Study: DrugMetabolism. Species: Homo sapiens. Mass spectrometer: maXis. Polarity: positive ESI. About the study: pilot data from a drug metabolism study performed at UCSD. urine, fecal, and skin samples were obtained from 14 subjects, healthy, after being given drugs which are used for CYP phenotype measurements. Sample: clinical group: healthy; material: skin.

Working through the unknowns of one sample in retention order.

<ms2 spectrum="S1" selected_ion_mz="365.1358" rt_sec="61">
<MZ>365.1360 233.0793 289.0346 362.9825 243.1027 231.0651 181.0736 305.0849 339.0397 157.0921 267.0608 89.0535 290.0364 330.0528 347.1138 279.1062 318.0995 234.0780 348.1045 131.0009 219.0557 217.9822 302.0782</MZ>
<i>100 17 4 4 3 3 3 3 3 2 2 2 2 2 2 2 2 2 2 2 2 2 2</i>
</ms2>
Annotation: Best ion formula, uncertain: C20H22NaO5+. Another ion of the same compound would help confirm this.

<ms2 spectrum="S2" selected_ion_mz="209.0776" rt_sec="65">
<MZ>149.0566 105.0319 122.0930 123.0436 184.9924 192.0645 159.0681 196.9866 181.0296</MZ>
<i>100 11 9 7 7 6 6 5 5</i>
<ann>"C7H10NaO2+ (C2H4O2 lost)" "" "" "C7H7O2+ (C2H7NaO2 lost)" "" "" "" "" ""</ann>
</ms2>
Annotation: Best ion formula, uncertain: C9H14NaO4+. Estimated probability 0.51.

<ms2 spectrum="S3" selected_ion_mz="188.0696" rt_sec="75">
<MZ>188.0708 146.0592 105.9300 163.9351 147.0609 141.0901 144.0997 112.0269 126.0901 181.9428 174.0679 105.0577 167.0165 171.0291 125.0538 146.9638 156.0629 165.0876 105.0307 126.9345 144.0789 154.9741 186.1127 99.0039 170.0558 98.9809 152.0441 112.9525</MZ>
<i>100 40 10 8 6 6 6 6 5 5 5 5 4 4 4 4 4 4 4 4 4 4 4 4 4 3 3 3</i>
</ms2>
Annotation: Best ion formula, uncertain: C11H10NO2+.

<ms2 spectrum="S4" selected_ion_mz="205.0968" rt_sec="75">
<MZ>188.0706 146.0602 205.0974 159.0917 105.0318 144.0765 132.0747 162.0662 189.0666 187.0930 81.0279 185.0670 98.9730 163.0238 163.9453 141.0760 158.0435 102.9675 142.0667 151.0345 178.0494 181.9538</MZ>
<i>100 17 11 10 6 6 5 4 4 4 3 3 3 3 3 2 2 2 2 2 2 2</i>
<ann>"C11H10NO2+ (NH3 lost)" "C9H8NO+ (C2H5NO lost)" "C11H13N2O2+ (precursor)" "C10H11N2+ tryptophan immonium" "C7H5O+" "" "" "" "C10H9N2O2+ (CH4 lost)" "" "" "" "" "" "" "" "" "" "" "" "" ""</ann>
</ms2>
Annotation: Likely Tryptophan, NC(Cc1c[nH]c2ccccc12)C(=O)O (C11H12N2O2, [M+H]+). Likely class: Indoles and derivatives. Estimated probability 0.71.
Possible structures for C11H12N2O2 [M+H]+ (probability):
Tryptophan, NC(Cc1c[nH]c2ccccc12)C(=O)O, p=71%
2-(1H-indol-3-ylmethylamino)acetic acid, O=C(O)CNCc1c[nH]c2ccccc12, p=5%
other, p=24%

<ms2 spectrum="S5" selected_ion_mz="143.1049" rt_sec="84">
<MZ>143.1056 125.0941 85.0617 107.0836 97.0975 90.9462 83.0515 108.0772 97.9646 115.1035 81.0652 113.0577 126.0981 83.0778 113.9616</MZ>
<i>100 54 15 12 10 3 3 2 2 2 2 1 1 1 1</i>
<ann>"C8H15O2+ (precursor)" "C8H13O+ (H2O lost)" "" "C8H11+ (2 H2O lost)" "" "" "" "" "" "" "" "" "" "" ""</ann>
</ms2>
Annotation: Likely formula C8H14O2 ([M+H]+, ion C8H15O2+). This scan alone may not settle the call. Estimated probability 0.71.

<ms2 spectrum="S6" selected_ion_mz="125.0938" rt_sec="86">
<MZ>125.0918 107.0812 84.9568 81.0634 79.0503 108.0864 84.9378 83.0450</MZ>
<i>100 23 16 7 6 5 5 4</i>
<ann>"C6H14NaO+ (precursor)" "" "" "" "" "" "" "C3H8NaO+ (C3H6 lost)"</ann>
</ms2>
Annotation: Best ion formula, uncertain: C6H14NaO+. Estimated probability 0.87.
Possible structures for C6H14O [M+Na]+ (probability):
Ethyl tert-butyl ether, CCOC(C)(C)C, p=14%
2-Hexanol, CCCCC(C)O, p=6%
2-Ethyl-1-butanol, CCC(CC)CO, p=5%
3-Methyl-2-pentanol, CCC(C)C(C)O, p=5%
Pinacolyl alcohol, CC(O)C(C)(C)C, p=5%
other, p=65%

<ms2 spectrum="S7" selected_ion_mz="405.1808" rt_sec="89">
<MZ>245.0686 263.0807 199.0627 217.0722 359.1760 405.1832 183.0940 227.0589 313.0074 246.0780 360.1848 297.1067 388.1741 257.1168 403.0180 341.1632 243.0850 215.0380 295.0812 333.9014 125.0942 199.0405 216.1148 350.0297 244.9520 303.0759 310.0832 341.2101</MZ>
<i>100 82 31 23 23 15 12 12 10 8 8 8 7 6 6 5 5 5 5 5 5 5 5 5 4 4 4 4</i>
<ann>"C16H9N2O+" "C16H11N2O2+" "" "" "C23H23N2O2+ (CH2O2 lost)" "C24H25N2O4+ (precursor)" "" "" "" "" "" "" "" "C16H17O3+" "" "C23H21N2O+ (CH2O2 + H2O lost)" "" "" "" "" "C8H13O+" "" "" "" "" "C18H11N2O3+" "C21H12NO2+ (C3H13NO2 lost)" ""</ann>
</ms2>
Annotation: Best ion formula, uncertain: C24H25N2O4+. This scan alone may not settle the call. Estimated probability 0.78.

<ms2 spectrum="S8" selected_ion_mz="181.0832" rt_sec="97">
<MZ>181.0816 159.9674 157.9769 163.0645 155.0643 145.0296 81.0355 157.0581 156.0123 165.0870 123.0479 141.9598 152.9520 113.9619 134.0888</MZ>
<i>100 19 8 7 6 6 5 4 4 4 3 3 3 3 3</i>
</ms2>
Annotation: Reads as inorganic or metal-containing ion. This scan alone may not settle the call. Estimated probability 0.76.

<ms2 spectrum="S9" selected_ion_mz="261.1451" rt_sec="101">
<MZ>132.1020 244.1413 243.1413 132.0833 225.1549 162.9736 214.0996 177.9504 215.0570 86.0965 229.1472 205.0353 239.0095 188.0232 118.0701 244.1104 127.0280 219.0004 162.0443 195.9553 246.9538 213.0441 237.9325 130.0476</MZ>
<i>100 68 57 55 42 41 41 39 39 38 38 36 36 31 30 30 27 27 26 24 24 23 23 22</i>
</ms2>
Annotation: Best ion formula, uncertain: C11H21N2O5+. This scan alone may not settle the call.

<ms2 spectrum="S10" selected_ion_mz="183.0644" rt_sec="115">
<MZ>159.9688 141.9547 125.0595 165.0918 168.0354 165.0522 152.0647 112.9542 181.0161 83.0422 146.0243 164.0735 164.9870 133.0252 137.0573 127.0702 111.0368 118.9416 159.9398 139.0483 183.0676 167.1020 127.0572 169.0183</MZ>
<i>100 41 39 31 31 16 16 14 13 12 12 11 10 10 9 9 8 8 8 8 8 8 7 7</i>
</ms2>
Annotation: Best ion formula, uncertain: C9H11O4+. This scan alone may not settle the call. Much of the strong signal is not assigned to this ion.

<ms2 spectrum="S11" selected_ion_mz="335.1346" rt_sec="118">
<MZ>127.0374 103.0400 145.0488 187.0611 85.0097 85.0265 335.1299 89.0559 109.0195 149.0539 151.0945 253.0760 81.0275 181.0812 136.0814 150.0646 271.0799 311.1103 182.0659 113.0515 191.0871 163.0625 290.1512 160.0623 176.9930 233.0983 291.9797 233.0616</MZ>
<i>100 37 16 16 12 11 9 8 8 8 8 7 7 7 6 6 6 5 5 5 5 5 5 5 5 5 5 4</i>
<ann>"C6H7O3+" "C4H7O3+" "C6H9O4+" "C8H11O5+" "" "C4H5O2+" "C14H23O9+ (precursor)" "" "" "" "C6H15O4+" "" "" "" "" "" "C12H15O7+ (C2H8O2 lost)" "" "" "" "" "" "" "" "" "" "" ""</ann>
</ms2>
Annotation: Composition C14H23O9+; not identified further. This scan alone may not settle the call. Estimated probability 0.92.

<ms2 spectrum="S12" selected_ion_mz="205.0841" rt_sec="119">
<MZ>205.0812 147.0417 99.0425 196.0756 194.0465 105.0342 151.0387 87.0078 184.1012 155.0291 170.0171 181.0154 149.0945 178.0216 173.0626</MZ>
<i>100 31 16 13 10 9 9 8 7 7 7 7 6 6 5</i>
<ann>"C10H14NaO3+ (precursor)" "" "" "" "" "C7H5O+" "" "C3H3O3+" "" "" "" "" "" "" ""</ann>
</ms2>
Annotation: Best ion formula, uncertain: C10H14NaO3+. This scan alone may not settle the call. Estimated probability 0.73.

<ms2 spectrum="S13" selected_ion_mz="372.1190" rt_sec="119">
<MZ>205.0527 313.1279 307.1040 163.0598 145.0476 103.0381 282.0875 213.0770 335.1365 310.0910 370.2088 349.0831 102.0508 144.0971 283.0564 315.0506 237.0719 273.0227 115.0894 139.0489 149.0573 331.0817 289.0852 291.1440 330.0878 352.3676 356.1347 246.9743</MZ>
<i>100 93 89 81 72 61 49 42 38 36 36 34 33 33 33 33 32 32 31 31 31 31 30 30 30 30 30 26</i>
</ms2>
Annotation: By mass alone: 103.0381 C4H7O3+. Formula: undetermined. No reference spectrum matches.

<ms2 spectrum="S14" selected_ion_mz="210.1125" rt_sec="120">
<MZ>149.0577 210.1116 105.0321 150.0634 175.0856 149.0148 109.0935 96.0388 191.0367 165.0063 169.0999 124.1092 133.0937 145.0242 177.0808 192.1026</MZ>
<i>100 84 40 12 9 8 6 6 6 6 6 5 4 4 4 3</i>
<ann>"C9H9O2+ (C2H7NO lost)" "C11H16NO3+ (precursor)" "C7H5O+" "" "" "" "" "" "" "" "" "" "" "" "" ""</ann>
</ms2>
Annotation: Composition C11H16NO3+; not identified further. Likely class: Benzene and substituted derivatives. This scan alone may not settle the call. Estimated probability 0.96.

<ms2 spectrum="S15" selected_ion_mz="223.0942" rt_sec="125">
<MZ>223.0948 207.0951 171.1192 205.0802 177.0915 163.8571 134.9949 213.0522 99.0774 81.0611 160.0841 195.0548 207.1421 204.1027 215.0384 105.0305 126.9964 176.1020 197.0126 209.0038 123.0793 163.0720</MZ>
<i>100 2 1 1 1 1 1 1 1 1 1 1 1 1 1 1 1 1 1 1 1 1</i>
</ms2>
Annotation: Composition C10H16NaO4+; not identified further. This scan alone may not settle the call.

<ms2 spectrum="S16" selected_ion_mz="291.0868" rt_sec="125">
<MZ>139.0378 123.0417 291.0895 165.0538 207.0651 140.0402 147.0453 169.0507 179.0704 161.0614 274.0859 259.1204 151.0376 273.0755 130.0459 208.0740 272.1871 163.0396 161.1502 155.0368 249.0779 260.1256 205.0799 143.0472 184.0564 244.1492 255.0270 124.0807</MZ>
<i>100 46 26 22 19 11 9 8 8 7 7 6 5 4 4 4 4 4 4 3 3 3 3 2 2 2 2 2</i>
<ann>"C7H7O3+" "" "" "C9H9O3+" "C11H11O4+ (C4H4O2 lost)" "" "" "" "C10H11O3+" "" "" "" "C8H7O3+" "C15H13O5+ (H2O lost)" "" "" "" "" "" "" "" "" "" "" "" "" "" ""</ann>
</ms2>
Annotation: Likely formula C15H14O6 ([M+H]+, ion C15H15O6+). This scan alone may not settle the call. Estimated probability 0.76.
Possible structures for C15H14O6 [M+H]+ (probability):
epicatechin, Oc1cc(O)c2c(c1)OC(c1ccc(O)c(O)c1)C(O)C2, p=24%
3`,4,4`,5,7-Pentahydroxyflavan, Oc1cc(O)c2c(c1)OC(c1ccc(O)c(O)c1)CC2O, p=5%
other, p=71%

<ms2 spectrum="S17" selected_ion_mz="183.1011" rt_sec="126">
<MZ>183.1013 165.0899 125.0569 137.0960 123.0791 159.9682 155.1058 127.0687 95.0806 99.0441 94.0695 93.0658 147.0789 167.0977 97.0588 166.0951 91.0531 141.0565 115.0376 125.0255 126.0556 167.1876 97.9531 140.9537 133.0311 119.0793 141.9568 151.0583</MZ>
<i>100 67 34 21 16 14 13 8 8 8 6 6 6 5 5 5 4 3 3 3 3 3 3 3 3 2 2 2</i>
<ann>"C10H15O3+ (precursor)" "C10H13O2+ (H2O lost)" "" "C9H13O+ (CH2O2 lost)" "C8H11O+ (C2H4O2 lost)" "" "C9H15O2+ (CO lost)" "" "" "C5H7O2+ (C5H8O lost)" "" "" "C10H11O+ (2 H2O lost)" "" "" "" "C7H7+ (C3H8O3 lost)" "" "C5H7O3+ (C5H8 lost)" "" "" "" "" "" "" "" "" ""</ann>
</ms2>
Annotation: Best ion formula, uncertain: C10H15O3+. Estimated probability 0.81.

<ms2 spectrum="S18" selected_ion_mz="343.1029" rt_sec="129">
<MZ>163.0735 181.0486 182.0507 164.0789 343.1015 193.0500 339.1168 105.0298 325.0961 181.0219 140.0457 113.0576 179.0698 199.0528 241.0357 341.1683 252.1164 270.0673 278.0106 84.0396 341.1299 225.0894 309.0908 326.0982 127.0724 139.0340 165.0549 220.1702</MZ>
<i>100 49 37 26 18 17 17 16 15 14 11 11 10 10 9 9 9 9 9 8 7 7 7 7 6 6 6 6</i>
<ann>"C10H11O2+" "C9H9O4+" "" "" "C15H19O9+ (precursor)" "C10H9O4+" "" "" "" "" "" "C6H9O2+" "C10H11O3+" "" "C10H9O7+" "" "" "" "" "" "" "" "" "" "" "" "C9H9O3+" ""</ann>
</ms2>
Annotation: Likely formula C15H20O10 ([M+H-H2O]+, ion C15H19O9+). This scan alone may not settle the call. Estimated probability 0.86.
Possible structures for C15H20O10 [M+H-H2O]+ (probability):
COc1cc(C(=O)OCC2OC(O)C(O)C(O)C2O)cc(OC)c1O, p=42%
Benzoic acid + 1O, 2MeO, O-Hex, COc1cc(C(=O)OC2OC(CO)C(O)C(O)C2O)cc(OC)c1O, p=8%
COc1cc(C(=O)OC2C(O)OC(CO)C(O)C2O)cc(OC)c1O, p=4%
COc1cc(C(=O)OCC(O)C(O)C(O)C(O)C=O)cc(OC)c1O (in silico), p=3%
other, p=43%

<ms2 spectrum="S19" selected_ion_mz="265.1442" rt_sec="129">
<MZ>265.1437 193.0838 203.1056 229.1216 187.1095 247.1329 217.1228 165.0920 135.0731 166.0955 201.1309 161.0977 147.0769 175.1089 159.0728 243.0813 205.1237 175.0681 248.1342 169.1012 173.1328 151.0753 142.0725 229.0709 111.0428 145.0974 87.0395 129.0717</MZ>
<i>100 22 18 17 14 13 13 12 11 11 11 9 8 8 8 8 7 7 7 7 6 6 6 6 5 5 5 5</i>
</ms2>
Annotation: Composition C15H21O4+; not identified further.
